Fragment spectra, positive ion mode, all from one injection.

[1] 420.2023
61.040(15)
107.049(18) C7H7O+
114.066(5)
130.050(3) C5H8NO3+
133.065(7) C9H9O+
137.060(4) C8H9O2+
145.101(4) C11H13+
199.112(13) C14H15O+
201.127(24) C14H17O+
243.077(5)
244.169(80) C16H22NO+
245.172(6)
420.201(100) C22H30NO7+ (precursor)
Assignment: Tentatively O=C(O)C1OC(Oc2ccc3c(c2)C24CCCCC2C(C3)NCC4)C(O)C(O)C1O or a related isomer (C22H29NO7, [M+H]+). Class: Morphinans. It comes off at 1.4 min.
Possible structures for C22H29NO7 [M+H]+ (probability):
- 63% O=C(O)C1OC(Oc2ccc3c(c2)C24CCCCC2C(C3)NCC4)C(O)C(O)C1O
- 4% O=C(O)C1OC(Oc2ccc3c(c2)C24CCNC(CC2)CC4CC3)C(O)C(O)C1O
- 33% other

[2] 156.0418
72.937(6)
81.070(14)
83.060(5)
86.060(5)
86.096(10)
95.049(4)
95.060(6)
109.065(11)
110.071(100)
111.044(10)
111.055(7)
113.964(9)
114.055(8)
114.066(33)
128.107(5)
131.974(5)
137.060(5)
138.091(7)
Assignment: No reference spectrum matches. No confident formula. By mass alone: 111.044 C6H7O2+. It comes off at 1.1 min.

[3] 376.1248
70.065(17)
72.081(10)
85.028(44) C4H5O2+
86.096(20)
106.050(19)
137.060(100) C8H9O2+
141.018(24) C6H5O4+
149.060(41) C9H9O2+
155.070(20) C8H11O3+
165.091(14) C10H13O2+
181.051(24)
183.065(66) C9H11O4+
199.096(12) C10H15O4+
200.072(11)
201.076(28) C9H13O5+
213.124(6)
217.082(10)
296.148(18)
Assignment: Best ion formula, uncertain: C15H22NO10+. It comes off at 1.1 min.

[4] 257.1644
167.073(15) C12H9N+•
182.096(100) C13H12N+ (C3H9NO lost)
183.100(6)
211.180(4)
Assignment: Tentatively N-methyl-2-(1-phenyl-1-pyridin-2-ylethoxy)ethanamine, CNCCOC(C)(c1ccccc1)c1ccccn1 (C16H20N2O, [M+H]+). It comes off at 1.3 min.
Possible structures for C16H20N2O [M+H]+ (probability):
- 51% N-methyl-2-(1-phenyl-1-pyridin-2-ylethoxy)ethanamine, CNCCOC(C)(c1ccccc1)c1ccccn1
- 3% CC(OCCCN)(c1ccccc1)c1ccccn1 (in silico)
- 46% other

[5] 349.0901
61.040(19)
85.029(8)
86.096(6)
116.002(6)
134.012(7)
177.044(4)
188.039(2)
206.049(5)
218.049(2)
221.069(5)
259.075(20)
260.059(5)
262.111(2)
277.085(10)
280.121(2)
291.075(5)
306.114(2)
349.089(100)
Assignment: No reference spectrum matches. No confident formula. By mass alone: 86.096 C5H12N+, 85.029 C4H5O2+. Possible markers: 86.096 (leucine or isoleucine immonium). It comes off at 1.7 min.

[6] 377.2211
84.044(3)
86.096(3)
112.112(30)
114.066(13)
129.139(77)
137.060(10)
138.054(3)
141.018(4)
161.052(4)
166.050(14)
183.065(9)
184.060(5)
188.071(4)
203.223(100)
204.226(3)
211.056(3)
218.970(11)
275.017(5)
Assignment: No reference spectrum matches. Candidate ion formulas, none certain: C16H33N4O4S+ (83% of fragment height). By mass alone: 129.139 C7H17N2+, 114.066 C4H8N3O+, 112.112 C7H14N+. It comes off at 0.8 min.

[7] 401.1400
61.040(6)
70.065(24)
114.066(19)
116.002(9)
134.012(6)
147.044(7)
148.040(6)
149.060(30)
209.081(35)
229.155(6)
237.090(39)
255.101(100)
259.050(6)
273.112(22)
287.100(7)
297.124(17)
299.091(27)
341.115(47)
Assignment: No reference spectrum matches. No confident formula. By mass alone: 114.066 C4H8N3O+, 70.065 C4H8N+. Possible markers: 70.065 (proline immonium). It comes off at 1.7 min.

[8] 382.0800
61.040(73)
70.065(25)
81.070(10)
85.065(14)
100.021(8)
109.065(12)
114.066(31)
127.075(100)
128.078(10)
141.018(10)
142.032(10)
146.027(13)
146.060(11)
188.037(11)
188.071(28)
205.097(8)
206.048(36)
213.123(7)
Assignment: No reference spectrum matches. No confident formula. Precursor loses C6H8O6 to 206.048. By mass alone: 127.075 C7H11O2+, 114.066 C4H8N3O+, 109.065 C7H9O+, 85.065 C5H9O+, 81.070 C6H9+, 70.065 C4H8N+. Possible markers: 70.065 (proline immonium). It comes off at 0.9 min.

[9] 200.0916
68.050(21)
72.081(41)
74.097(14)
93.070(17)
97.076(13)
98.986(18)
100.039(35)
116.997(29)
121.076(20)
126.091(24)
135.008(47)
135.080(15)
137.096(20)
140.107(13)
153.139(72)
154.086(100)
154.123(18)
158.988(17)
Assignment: Composition C9H14NO4+; not identified further. It comes off at 1.0 min.

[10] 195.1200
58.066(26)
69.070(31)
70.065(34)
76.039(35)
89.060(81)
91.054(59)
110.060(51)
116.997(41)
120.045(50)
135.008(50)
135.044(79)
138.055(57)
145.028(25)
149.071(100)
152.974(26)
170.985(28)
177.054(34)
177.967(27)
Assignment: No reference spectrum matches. No confident formula. By mass alone: 91.054 C7H7+, 70.065 C4H8N+, 69.070 C5H9+. Possible markers: 91.054 (benzyl or tropylium), 70.065 (proline immonium). It comes off at 1.8 min.

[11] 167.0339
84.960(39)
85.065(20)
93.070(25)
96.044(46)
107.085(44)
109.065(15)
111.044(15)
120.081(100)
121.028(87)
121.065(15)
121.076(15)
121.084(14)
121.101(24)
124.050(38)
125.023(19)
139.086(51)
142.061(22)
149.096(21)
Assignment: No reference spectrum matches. No confident formula. Precursor loses C2H2O to 125.023, CH2O2 to 121.028. By mass alone: 125.023 C6H5O3+, 111.044 C6H7O2+. It comes off at 1.5 min.

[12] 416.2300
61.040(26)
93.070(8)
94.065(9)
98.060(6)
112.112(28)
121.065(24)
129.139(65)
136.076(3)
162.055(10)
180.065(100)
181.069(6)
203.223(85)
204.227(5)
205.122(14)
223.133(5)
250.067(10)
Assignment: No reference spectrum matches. No confident formula. By mass alone: 129.139 C7H17N2+, 121.065 C8H9O+, 112.112 C7H14N+, 98.060 C5H8NO+, 94.065 C6H8N+, 93.070 C7H9+. It comes off at 1.0 min.

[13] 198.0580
61.040(22)
70.065(19) C4H8N+
81.070(6) C6H9+
108.044(100) C6H6NO+ (C3H6OS lost)
109.053(21) C6H7NO+•
134.096(8) C9H12N+ (O2S lost)
137.060(7) C8H9O2+ (CH3NS lost)
140.070(7) C7H10NO2+ (C2H2S lost)
140.107(32)
150.055(7) C8H8NO2+ (CH4S lost)
151.075(8) C9H11O2+ (HNS lost)
151.087(9)
152.017(7) C7H6NOS+ (C2H6O lost)
156.048(98) C7H10NOS+ (C2H2O lost)
157.134(11)
169.134(7)
180.102(10)
198.059(27) C9H12NO2S+ (precursor)
Assignment: Best ion formula, uncertain: C9H12NO2S+. A better scan would help confirm this. It comes off at 1.2 min.

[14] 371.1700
59.050(6) C3H7O+
62.061(12)
87.044(11) C4H7O2+
103.039(100) C4H7O3+
103.075(21) C5H11O2+
123.044(5) C7H7O2+
139.039(21) C7H7O3+
147.043(7) C9H7O2+
147.065(9) C6H11O4+
163.097(7) C7H15O4+
178.086(8)
180.011(6)
191.091(7) C8H15O5+
194.082(5)
195.063(6)
224.023(6)
265.128(17) C11H21O7+
269.043(9)
Assignment: Best ion formula, uncertain: C18H27O8+. It comes off at 1.7 min.

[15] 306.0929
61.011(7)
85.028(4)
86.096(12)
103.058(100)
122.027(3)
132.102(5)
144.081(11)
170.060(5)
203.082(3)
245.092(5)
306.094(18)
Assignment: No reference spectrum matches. No confident formula. By mass alone: 144.081 C10H10N+, 86.096 C5H12N+. It comes off at 1.4 min.

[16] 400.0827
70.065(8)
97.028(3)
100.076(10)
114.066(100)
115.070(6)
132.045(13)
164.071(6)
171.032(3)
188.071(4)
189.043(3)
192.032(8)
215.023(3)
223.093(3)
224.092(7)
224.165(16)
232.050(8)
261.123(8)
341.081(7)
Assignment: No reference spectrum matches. No confident formula. By mass alone: 114.066 C4H8N3O+, 100.076 C5H10NO+, 70.065 C4H8N+. It comes off at 0.8 min.

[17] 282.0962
84.044(15) C4H6NO+
101.023(18) C4H5O3+ (*C(=O)CCC(=O)O)
107.049(19) C7H7O+ hydroxybenzyl
113.042(11)
119.049(11) C8H7O+
120.081(28) C8H10N+ phenylalanine immonium
130.050(47) C5H8NO3+
136.076(100) C8H10NO+ tyrosine immonium
150.077(12)
165.054(35) C9H9O3+ (*C(Cc1ccc(O)cc1)C(=O)O)
166.086(16) C9H12NO2+
182.081(22) C9H12NO3+ (*NC(Cc1ccc(O)cc1)C(=O)O)
218.081(38) C12H12NO3+ (CH2O2 + H2O lost)
235.107(11)
236.092(21) C12H14NO4+ (CH2O2 lost)
238.076(21)
240.017(12)
258.028(11)
Assignment: [M+H]+ of C13H15NO6, probably O=C(O)CCC(=O)NC(Cc1ccc(O)cc1)C(=O)O. Class: Carboxylic acids and derivatives. It comes off at 1.3 min.
Possible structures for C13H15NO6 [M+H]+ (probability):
- 72% O=C(O)CCC(=O)NC(Cc1ccc(O)cc1)C(=O)O
- 28% other

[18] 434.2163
61.040(5)
170.092(7)
201.127(6) C14H17O+
257.140(7)
258.185(100) C17H24NO+
259.188(4)
303.064(9)
320.172(4)
362.182(9)
374.181(4)
434.217(78) C23H32NO7+ (precursor)
Assignment: Tentatively dextrorphan O-glucuronide, CN1CCC23CCCCC2C1Cc1ccc(OC2OC(C(=O)O)C(O)C(O)C2O)cc13 or a related isomer (C23H31NO7, [M+H]+). It comes off at 1.5 min.
Possible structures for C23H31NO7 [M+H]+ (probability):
- 64% dextrorphan O-glucuronide, CN1CCC23CCCCC2C1Cc1ccc(OC2OC(C(=O)O)C(O)C(O)C2O)cc13
- 3% C[N+]1(C2OC(C(=O)[O-])C(O)C(O)C2O)CCC23CCCCC2C1Cc1ccc(O)cc13 (in silico)
- 33% other

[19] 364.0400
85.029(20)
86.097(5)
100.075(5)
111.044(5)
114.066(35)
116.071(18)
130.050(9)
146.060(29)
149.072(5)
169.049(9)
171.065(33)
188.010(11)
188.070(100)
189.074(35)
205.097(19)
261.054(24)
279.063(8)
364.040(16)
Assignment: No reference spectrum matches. Candidate ion formulas, none certain: C15H11FN3O5S+ (91% of fragment height). Top candidate: [M+H]+ of C15H10FN3O5S. If C15H11FN3O5S+: fragment formulas: 188.070 C11H10NO2+, 188.010 C5H3FN3O4+, 146.060 C9H8NO+, 111.044 C6H7O2+, 85.029 C4H5O2+. It comes off at 0.8 min.

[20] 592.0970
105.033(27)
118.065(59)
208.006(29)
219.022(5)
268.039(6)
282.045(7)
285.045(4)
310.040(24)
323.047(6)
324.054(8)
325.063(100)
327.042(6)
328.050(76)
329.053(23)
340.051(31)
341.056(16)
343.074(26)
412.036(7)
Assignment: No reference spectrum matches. Candidate ion formulas, none certain: C22H26NO16S+ (98% of fragment height). By mass alone: 118.065 C8H8N+. It comes off at 1.3 min.

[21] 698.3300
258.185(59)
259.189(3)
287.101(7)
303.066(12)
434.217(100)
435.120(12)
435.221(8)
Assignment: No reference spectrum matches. Candidate ion formulas, none certain: C34H53NO12P+ (97% of fragment height); C39H49NNaO9+ (97% of fragment height). If C34H53NO12P+: fragment formulas: 435.120 C21H24O8P+, 434.217 C23H32NO7+, 303.066 C19H11O4+, 258.185 C17H24NO+. It comes off at 1.7 min.

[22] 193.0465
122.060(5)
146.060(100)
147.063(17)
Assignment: Best ion formula, uncertain: C8H10NaO4+. Another ion of the same compound would help confirm this. Some main peaks are unassigned, so the spectrum may be mixed. It comes off at 1.4 min.

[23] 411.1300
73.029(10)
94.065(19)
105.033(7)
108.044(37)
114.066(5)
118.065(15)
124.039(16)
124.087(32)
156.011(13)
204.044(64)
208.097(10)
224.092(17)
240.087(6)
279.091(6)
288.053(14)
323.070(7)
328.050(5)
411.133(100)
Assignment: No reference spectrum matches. Candidate ion formulas, none certain: C20H19N4O6+ (88% of fragment height). By mass alone: 124.087 C6H10N3+, 124.039 C6H6NO2+, 118.065 C8H8N+, 114.066 C4H8N3O+, 108.044 C6H6NO+, 94.065 C6H8N+, 73.029 C3H5O2+. It comes off at 1.4 min.

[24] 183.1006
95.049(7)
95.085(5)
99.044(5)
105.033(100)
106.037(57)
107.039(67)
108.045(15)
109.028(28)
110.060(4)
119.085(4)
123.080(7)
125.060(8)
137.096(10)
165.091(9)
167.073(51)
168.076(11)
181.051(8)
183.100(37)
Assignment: Ion C10H15O3+, likely [M+H]+ of C10H14O3; structure open. It comes off at 1.3 min.

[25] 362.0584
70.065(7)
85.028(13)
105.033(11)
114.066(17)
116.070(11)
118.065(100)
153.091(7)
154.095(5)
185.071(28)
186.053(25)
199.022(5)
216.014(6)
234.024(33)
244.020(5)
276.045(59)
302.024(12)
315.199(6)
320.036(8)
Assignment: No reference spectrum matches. No confident formula. By mass alone: 118.065 C8H8N+, 116.070 C5H10NO2+, 114.066 C4H8N3O+, 85.028 C4H5O2+, 70.065 C4H8N+. It comes off at 1.4 min.

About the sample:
Organism: Homo sapiens
MS platform: Q Exactive
Preparation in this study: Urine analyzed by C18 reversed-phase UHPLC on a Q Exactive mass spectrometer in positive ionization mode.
Run details: clinical group: healthy; method: C18 RP-UHPLC positive mode, Q Exactive; material: urine
Data set: SEED Grants - - Urine
Keywords: GNPS, Urine, SEED Grants, Metabolomics
